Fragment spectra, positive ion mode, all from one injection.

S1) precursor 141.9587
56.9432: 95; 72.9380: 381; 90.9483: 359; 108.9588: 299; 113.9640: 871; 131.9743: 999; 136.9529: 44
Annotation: Likely inorganic or metal-containing ion. (p = 0.80). Observed at 9.1 min.

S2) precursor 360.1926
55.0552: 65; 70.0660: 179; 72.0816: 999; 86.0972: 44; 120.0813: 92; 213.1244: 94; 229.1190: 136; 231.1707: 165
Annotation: Ion C19H26N3O4+, likely [M+H]+ of C19H25N3O4; structure open. (p = 0.76). Observed at 9.1 min.
Structure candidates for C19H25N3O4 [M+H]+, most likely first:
Pro-Phe-Pro, O=C(NC(Cc1ccccc1)C(=O)N1CCCC1C(=O)O)C1CCCN1: 0.27
Phe-Pro-Pro, NC(Cc1ccccc1)C(=O)N1CCCC1C(=O)N1CCCC1C(=O)O: 0.12
none of these: 0.61

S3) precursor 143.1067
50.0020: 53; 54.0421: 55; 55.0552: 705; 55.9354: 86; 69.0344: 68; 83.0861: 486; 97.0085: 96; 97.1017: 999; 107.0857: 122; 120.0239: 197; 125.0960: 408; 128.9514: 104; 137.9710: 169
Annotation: [M+H]+ of C8H14O2; best candidate, uncertain: gamma-Octanolactone, CCCCC1CCC(=O)O1. (p = 0.50). Observed at 9.1 min.
Structure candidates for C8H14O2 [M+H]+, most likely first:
gamma-Octanolactone, CCCCC1CCC(=O)O1: 0.50
CCCC1CCCC(=O)O1: 0.17
none of these: 0.33

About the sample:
Mass spectrometer: Q Exactive
Study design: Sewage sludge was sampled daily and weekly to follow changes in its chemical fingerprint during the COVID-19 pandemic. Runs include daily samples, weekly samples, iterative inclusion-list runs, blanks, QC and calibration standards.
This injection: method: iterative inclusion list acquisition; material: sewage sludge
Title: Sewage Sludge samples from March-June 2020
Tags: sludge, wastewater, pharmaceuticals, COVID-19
